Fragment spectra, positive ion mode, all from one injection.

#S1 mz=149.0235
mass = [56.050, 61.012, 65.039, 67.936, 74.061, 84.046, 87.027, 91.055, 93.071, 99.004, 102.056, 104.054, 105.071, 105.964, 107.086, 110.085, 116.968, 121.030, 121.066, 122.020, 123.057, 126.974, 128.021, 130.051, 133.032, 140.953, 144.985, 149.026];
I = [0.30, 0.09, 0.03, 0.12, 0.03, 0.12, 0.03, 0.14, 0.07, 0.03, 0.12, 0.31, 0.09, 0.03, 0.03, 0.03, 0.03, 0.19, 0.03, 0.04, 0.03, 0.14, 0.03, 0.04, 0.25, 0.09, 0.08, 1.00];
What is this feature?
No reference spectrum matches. No confident formula. By mass alone: 74.061 C3H8NO+, 65.039 C5H5+. Retention 267 s.

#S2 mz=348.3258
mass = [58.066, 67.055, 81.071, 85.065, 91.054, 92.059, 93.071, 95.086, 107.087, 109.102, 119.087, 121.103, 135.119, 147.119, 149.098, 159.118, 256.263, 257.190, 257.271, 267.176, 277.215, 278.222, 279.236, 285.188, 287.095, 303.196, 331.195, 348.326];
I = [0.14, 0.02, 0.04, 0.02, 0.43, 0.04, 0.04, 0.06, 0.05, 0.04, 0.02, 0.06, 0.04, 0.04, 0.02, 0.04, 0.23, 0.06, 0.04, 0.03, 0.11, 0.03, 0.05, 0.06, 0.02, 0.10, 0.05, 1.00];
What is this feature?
Ion C23H42NO+, likely [M]+ of C23H42NO; structure open. Retention 268 s.
Chance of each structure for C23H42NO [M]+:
- 0.17 C[N+](C)(CCCCCCCCCCCCCCO)Cc1ccccc1 (in silico)
- 0.83 other
Peak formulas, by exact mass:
- m/z 58.066 C3H8N+
- m/z 67.055 C5H7+
- m/z 81.071 C6H9+
- m/z 85.065 C5H9O+
- m/z 91.054 C7H7+
- m/z 93.071 C7H9+
- m/z 95.086 C7H11+
- m/z 107.087 C8H11+
- m/z 256.263 C16H34NO+ (loss of C7H8)
- m/z 348.326 C23H42NO+ precursor

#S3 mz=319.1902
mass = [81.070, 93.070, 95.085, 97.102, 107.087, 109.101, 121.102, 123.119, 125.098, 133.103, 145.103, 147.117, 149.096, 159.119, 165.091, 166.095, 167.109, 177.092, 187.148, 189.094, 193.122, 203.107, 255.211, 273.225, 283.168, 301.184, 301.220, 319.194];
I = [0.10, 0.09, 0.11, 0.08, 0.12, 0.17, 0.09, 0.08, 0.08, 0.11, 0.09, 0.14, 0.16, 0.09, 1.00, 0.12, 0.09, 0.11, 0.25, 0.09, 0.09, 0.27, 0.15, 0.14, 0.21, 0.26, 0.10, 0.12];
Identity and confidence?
Ion C19H27O4+, likely [M+H]+ of C19H26O4; structure open. Retention 263 s.
Chance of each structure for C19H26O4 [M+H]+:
- 0.12 Cc1c(C)c2c(c(C)c1O)C=CC(C)(CCCC(C)C(=O)O)O2 (in silico)
- 0.88 other
Peak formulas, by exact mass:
- m/z 81.070 C6H9+
- m/z 93.070 C7H9+
- m/z 95.085 C7H11+
- m/z 97.102 C7H13+
- m/z 107.087 C8H11+
- m/z 109.101 C8H13+
- m/z 147.117 C11H15+
- m/z 149.096 C10H13O+
- m/z 165.091 C10H13O2+
- m/z 177.092 C11H13O2+
- m/z 187.148 C14H19+
- m/z 193.122 C12H17O2+
- m/z 203.107 C13H15O2+
- m/z 283.168 C19H23O2+ (loss of 2 H2O)
- m/z 319.194 C19H27O4+ precursor

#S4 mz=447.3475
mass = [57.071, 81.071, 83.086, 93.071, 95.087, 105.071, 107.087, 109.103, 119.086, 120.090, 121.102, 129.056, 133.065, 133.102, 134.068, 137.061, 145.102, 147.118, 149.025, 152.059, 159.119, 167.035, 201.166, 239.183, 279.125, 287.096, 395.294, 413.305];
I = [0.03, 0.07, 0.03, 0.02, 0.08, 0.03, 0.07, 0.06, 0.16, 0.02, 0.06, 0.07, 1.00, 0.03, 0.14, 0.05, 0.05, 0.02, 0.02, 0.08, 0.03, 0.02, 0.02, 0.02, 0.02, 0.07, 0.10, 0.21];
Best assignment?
Tentative composition C28H47O4+. This scan alone may not settle the call. Retention 268 s.
Peak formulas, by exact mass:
- m/z 81.071 C6H9+
- m/z 95.087 C7H11+
- m/z 119.086 C9H11+
- m/z 133.065 C9H9O+
- m/z 137.061 C8H9O2+
- m/z 395.294 C27H39O2+ (loss of CH8O2)
- m/z 413.305 C27H41O3+ (loss of CH6O)

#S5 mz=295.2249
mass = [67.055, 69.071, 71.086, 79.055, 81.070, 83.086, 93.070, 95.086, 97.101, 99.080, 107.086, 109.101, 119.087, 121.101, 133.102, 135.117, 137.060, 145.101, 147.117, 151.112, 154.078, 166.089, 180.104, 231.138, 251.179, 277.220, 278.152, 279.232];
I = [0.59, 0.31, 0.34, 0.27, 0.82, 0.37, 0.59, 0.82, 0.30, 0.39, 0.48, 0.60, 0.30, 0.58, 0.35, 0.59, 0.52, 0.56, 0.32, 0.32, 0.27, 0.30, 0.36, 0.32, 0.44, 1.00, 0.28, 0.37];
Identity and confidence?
Tentative composition C18H31O3+. Retention 270 s.
Peak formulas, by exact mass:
- m/z 67.055 C5H7+
- m/z 69.071 C5H9+
- m/z 71.086 C5H11+
- m/z 79.055 C6H7+
- m/z 81.070 C6H9+
- m/z 83.086 C6H11+
- m/z 93.070 C7H9+
- m/z 95.086 C7H11+
- m/z 97.101 C7H13+
- m/z 99.080 C6H11O+
- m/z 107.086 C8H11+
- m/z 109.101 C8H13+
- m/z 121.101 C9H13+
- m/z 133.102 C10H13+
- m/z 135.117 C10H15+
- m/z 137.060 C8H9O2+
- m/z 145.101 C11H13+
- m/z 147.117 C11H15+
- m/z 151.112 C10H15O+

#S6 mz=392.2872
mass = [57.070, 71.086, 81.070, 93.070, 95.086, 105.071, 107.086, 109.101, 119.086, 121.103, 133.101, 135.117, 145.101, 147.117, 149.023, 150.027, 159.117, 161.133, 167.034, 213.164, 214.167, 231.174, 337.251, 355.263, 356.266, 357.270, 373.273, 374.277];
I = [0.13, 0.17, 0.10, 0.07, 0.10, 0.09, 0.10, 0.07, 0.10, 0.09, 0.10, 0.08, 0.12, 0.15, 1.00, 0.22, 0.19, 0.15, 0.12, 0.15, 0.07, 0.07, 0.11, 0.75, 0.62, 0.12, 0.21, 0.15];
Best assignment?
The ion is C24H39O4+. The selected precursor is its M+1 isotope peak. Retention 264 s.

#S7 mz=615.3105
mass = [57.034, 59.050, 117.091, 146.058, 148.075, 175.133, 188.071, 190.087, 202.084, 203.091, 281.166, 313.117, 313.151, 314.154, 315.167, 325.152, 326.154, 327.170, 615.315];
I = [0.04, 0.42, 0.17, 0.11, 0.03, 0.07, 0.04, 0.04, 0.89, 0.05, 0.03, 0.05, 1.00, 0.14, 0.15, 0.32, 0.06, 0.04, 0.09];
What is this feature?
[M+Na]+ of C33H44N4O6; best candidate, uncertain: Urobilinogen, CCC1=C(C)C(Cc2[nH]c(Cc3[nH]c(CC4NC(=O)C(C)=C4CC)c(C)c3CCC(=O)O)c(CCC(=O)O)c2C)NC1=O. Retention 271 s.
Chance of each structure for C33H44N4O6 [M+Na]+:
- 0.54 Urobilinogen, CCC1=C(C)C(Cc2[nH]c(Cc3[nH]c(CC4NC(=O)C(C)=C4CC)c(C)c3CCC(=O)O)c(CCC(=O)O)c2C)NC1=O
- 0.16 CCC1=C(C)C(Cc2[nH]c(Cc3[nH]c(CC4NC(=O)C(CC)=C4C)c(C)c3CCC(=O)O)c(CCC(=O)O)c2C)NC1=O
- 0.30 other
Peak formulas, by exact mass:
- m/z 57.034 C3H5O+
- m/z 59.050 C3H7O+
- m/z 117.091 C6H13O2+
- m/z 146.058 C7H9NNaO+
- m/z 175.133 C9H19O3+
- m/z 190.087 C11H12NO2+
- m/z 202.084 C10H13NNaO2+
- m/z 615.315 C33H44N4NaO6+ precursor

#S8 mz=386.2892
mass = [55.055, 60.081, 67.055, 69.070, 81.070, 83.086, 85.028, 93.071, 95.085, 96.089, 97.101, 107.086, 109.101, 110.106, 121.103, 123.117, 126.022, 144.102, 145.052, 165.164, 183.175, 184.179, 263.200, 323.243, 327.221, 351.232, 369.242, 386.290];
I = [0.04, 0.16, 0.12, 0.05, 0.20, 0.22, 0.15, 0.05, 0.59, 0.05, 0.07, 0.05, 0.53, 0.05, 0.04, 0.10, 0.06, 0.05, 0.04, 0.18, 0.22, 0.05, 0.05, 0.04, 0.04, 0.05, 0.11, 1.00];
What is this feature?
Ion C21H40NO5+, likely [M+H]+ of C21H39NO5; structure open. Retention 269 s.
Peak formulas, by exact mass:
- m/z 55.055 C4H7+
- m/z 60.081 C3H10N+
- m/z 67.055 C5H7+
- m/z 69.070 C5H9+
- m/z 81.070 C6H9+
- m/z 83.086 C6H11+
- m/z 85.028 C4H5O2+
- m/z 93.071 C7H9+
- m/z 95.085 C7H11+
- m/z 97.101 C7H13+
- m/z 107.086 C8H11+
- m/z 109.101 C8H13+
- m/z 123.117 C9H15+
- m/z 144.102 C7H14NO2+
- m/z 165.164 C12H21+
- m/z 183.175 C12H23O+
- m/z 386.290 C21H40NO5+ precursor

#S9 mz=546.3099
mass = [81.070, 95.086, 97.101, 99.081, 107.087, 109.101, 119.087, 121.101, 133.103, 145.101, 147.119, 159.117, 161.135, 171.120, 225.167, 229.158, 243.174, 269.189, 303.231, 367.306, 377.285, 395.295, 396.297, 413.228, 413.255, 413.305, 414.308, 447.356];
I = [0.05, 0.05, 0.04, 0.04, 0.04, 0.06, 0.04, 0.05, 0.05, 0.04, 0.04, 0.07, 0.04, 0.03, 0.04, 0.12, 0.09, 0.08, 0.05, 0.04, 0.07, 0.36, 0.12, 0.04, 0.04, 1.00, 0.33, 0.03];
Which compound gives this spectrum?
Tentative composition C27H48NO8S+. Retention 266 s.

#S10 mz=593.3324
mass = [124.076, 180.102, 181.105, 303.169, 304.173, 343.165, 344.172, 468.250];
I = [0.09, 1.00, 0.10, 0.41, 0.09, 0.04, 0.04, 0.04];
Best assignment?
[M+H]+ of C33H44N4O6; best candidate, uncertain: Urobilinogen, CCC1=C(C)C(Cc2[nH]c(Cc3[nH]c(CC4NC(=O)C(C)=C4CC)c(C)c3CCC(=O)O)c(CCC(=O)O)c2C)NC1=O. Retention 269 s.
Chance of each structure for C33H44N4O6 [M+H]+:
- 0.65 Urobilinogen, CCC1=C(C)C(Cc2[nH]c(Cc3[nH]c(CC4NC(=O)C(C)=C4CC)c(C)c3CCC(=O)O)c(CCC(=O)O)c2C)NC1=O
- 0.06 CCC1=C(C)C(Cc2[nH]c(Cc3[nH]c(CC4NC(=O)C(CC)=C4C)c(C)c3CCC(=O)O)c(CCC(=O)O)c2C)NC1=O
- 0.29 other
Peak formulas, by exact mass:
- m/z 124.076 C7H10NO+
- m/z 180.102 C10H14NO2+
- m/z 303.169 C17H23N2O3+

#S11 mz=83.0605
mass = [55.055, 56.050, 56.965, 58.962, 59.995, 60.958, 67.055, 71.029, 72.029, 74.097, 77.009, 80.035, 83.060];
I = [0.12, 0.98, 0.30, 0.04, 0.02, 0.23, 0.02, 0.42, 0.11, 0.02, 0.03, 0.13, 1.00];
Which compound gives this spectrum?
The ion is C4H7N2+. This scan alone may not settle the call. Retention 267 s.

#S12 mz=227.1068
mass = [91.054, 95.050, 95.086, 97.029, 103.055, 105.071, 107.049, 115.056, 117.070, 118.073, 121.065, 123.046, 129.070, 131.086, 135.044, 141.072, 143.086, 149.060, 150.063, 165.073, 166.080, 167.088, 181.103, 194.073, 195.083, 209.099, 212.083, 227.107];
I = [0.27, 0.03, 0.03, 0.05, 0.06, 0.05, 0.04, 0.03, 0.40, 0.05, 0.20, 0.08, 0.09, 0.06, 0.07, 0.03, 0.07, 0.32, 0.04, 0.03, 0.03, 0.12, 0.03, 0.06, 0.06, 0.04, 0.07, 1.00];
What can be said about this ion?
[M+H]+ of C15H14O2; best candidate, uncertain: Pinosylvin methyl ether, COc1cc(O)cc(C=Cc2ccccc2)c1. Class: Stilbenes. Retention 270 s.
Chance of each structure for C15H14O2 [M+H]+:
- 0.65 Pinosylvin methyl ether, COc1cc(O)cc(C=Cc2ccccc2)c1
- 0.04 C=C1C(OC)=CC(=O)C1C=Cc1ccccc1
- 0.03 5-methoxy-2-[(E)-2-phenylethenyl]phenol, COc1ccc(C=Cc2ccccc2)c(O)c1
- 0.28 other
Peak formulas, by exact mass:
- m/z 91.054 C7H7+
- m/z 95.050 C6H7O+
- m/z 95.086 C7H11+
- m/z 97.029 C5H5O2+
- m/z 103.055 C8H7+
- m/z 107.049 C7H7O+
- m/z 117.070 C9H9+
- m/z 121.065 C8H9O+
- m/z 129.070 C10H9+ (loss of C5H6O2)
- m/z 131.086 C10H11+ (loss of C5H4O2)
- m/z 135.044 C8H7O2+ (loss of C7H8)
- m/z 143.086 C11H11+ (loss of C4H4O2)
- m/z 149.060 C9H9O2+ (loss of C6H6)
- m/z 194.073 C14H10O+•
- m/z 212.083 C14H12O2+•
- m/z 227.107 C15H15O2+ precursor

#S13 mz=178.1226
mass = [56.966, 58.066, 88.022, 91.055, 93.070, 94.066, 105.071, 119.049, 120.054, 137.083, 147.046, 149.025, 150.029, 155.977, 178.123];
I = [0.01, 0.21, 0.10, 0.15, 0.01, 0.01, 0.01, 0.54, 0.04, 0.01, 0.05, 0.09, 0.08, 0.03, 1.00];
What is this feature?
Ion C11H16NO+, likely [M]+ of C11H16NO; structure open. This scan alone may not settle the call. Retention 267 s.
Chance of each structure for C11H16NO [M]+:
- 0.29 (2-formylphenyl)methyl-trimethylazanium, C[N+](C)(C)Cc1ccccc1C=O
- 0.23 (3-formylphenyl)methyl-trimethylazanium, C[N+](C)(C)Cc1cccc(C=O)c1
- 0.08 trimethyl(phenacyl)azanium, C[N+](C)(C)CC(=O)c1ccccc1
- 0.40 other
Peak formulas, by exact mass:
- m/z 58.066 C3H8N+
- m/z 91.055 C7H7+ (loss of C4H9NO)
- m/z 119.049 C8H7O+ (loss of C3H9N)
- m/z 178.123 C11H16NO+ precursor

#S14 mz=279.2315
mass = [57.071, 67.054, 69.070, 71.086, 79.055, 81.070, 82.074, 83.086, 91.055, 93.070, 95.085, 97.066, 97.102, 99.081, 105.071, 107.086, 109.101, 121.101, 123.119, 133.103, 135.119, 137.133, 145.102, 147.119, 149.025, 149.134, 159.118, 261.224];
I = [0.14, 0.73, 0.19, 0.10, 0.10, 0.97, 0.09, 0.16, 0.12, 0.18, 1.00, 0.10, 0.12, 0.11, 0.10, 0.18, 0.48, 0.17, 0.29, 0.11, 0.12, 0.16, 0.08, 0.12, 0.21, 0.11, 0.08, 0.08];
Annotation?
Tentative composition C16H32NaO2+. Another ion of the same compound would help confirm this. Retention 271 s.
Peak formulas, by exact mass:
- m/z 57.071 C4H9+
- m/z 67.054 C5H7+
- m/z 69.070 C5H9+
- m/z 71.086 C5H11+
- m/z 79.055 C6H7+
- m/z 81.070 C6H9+
- m/z 83.086 C6H11+
- m/z 93.070 C7H9+
- m/z 95.085 C7H11+
- m/z 97.066 C6H9O+
- m/z 97.102 C7H13+
- m/z 99.081 C6H11O+
- m/z 107.086 C8H11+
- m/z 109.101 C8H13+
- m/z 121.101 C9H13+
- m/z 137.133 C10H17+

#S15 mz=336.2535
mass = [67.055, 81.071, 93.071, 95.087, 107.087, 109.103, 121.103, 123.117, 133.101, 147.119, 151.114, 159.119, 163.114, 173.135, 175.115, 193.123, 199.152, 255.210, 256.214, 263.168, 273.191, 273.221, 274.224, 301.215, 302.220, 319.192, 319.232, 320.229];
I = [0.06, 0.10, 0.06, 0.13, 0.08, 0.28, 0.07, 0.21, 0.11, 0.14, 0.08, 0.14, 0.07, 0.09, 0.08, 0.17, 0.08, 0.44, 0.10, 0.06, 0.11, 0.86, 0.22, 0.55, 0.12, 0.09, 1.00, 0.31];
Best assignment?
Ion C20H34NO3+, likely [M+NH4]+ of C20H30O3; structure open. This scan alone may not settle the call. Retention 269 s.
Chance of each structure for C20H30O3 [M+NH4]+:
- 0.25 Steviol, C=C1CC23CCC4C(C)(C(=O)O)CCCC4(C)C2CCC1(O)C3
- 0.18 Isosteviol, CC12CCC3C(CCC4C(C)(C(=O)O)CCCC34C)(CC1=O)C2
- 0.12 7alpha-Hydroxykaur-16-en-19-oic acid, C=C1CC23CC1CCC2C1(C)CCCC(C)(C(=O)O)C1CC3O
- 0.09 (Ent-7alpha)-7-Hydroxy-8(14),15-pimaradien-19-oic acid, C=CC1(C)C=C2C(O)CC3C(C)(C(=O)O)CCCC3(C)C2CC1
- 0.36 other
Peak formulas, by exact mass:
- m/z 67.055 C5H7+
- m/z 81.071 C6H9+
- m/z 93.071 C7H9+
- m/z 95.087 C7H11+
- m/z 107.087 C8H11+
- m/z 123.117 C9H15+
- m/z 133.101 C10H13+
- m/z 193.123 C12H17O2+
- m/z 255.210 C19H27+ (loss of CH7NO3)
- m/z 273.221 C19H29O+ (loss of CH5NO2)
- m/z 301.215 C20H29O2+ (loss of H2O + NH3)

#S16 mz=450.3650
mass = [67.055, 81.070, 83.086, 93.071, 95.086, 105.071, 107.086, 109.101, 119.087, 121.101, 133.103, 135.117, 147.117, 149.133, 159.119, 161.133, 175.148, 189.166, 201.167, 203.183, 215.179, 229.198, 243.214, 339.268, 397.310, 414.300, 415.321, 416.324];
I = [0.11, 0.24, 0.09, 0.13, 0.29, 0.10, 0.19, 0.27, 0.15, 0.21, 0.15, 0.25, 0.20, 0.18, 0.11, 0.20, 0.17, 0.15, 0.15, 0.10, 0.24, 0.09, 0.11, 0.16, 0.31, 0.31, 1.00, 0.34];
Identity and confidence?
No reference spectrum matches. No confident formula. By mass alone: 161.133 C12H17+, 149.133 C11H17+, 147.117 C11H15+, 135.117 C10H15+, 121.101 C9H13+, 109.101 C8H13+, 107.086 C8H11+, 95.086 C7H11+, 93.071 C7H9+, 83.086 C6H11+, 81.070 C6H9+, 67.055 C5H7+. Retention 271 s.

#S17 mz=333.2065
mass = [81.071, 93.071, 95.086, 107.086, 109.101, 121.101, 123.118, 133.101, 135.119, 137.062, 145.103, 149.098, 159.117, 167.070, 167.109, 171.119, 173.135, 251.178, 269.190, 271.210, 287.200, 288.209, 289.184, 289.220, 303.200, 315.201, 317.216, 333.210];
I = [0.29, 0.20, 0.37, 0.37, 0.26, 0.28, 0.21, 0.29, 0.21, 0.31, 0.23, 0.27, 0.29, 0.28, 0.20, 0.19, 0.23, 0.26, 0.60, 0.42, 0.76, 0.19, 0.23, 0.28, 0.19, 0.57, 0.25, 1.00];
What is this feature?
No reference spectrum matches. No confident formula. Neutral losses: CH2O2 to 287.200, CH2O2 + H2O to 269.190. By mass alone: 159.117 C12H15+, 133.101 C10H13+, 121.101 C9H13+, 109.101 C8H13+, 107.086 C8H11+, 95.086 C7H11+, 93.071 C7H9+, 81.071 C6H9+. Retention 265 s.

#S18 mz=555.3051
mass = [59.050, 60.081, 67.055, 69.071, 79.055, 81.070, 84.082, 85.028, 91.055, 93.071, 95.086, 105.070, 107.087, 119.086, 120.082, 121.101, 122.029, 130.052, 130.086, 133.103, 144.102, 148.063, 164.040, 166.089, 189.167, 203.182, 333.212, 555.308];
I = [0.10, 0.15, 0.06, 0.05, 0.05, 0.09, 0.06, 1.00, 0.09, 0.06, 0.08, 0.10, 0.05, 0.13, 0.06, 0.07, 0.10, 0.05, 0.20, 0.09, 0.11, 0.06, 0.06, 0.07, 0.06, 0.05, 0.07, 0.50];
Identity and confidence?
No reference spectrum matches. No confident formula. By mass alone: 121.101 C9H13+, 119.086 C9H11+, 107.087 C8H11+, 105.070 C8H9+, 95.086 C7H11+, 93.071 C7H9+, 91.055 C7H7+, 85.028 C4H5O2+, 84.082 C5H10N+, 81.070 C6H9+, 79.055 C6H7+, 69.071 C5H9+, 67.055 C5H7+, 60.081 C3H10N+, 59.050 C3H7O+. Retention 262 s.

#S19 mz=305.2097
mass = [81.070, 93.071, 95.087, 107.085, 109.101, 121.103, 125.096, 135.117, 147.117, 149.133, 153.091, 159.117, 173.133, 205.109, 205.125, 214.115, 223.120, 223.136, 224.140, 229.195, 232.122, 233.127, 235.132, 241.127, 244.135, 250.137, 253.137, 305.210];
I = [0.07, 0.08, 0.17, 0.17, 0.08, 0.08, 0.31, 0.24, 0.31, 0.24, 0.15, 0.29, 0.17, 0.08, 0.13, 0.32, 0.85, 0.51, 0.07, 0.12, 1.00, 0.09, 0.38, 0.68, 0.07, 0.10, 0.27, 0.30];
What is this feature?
The ion is C19H29O3+. This scan alone may not settle the call. Much of the strong signal is not assigned to this ion. Retention 262 s.

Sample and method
Organism: Mus musculus
Instrument: Q-Exactive
Preparation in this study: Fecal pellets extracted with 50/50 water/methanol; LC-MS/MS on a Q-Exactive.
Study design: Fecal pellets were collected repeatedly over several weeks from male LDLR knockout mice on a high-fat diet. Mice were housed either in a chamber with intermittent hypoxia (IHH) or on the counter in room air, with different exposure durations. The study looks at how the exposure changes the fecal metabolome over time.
Medium: high-fat diet
Time: collection 15
Setting: On counter
Material: feces
Genotype: LDLR knockout
Cage: 3
Dose: 8 weeks
Extract: 50/50 water/methanol
Treatment: room air control
Latitude and longitude as deposited: 32.84 N, 117.26 W
Title: Mouse Fecal Metabolites
Keywords: Mouse, Fecal, Feces
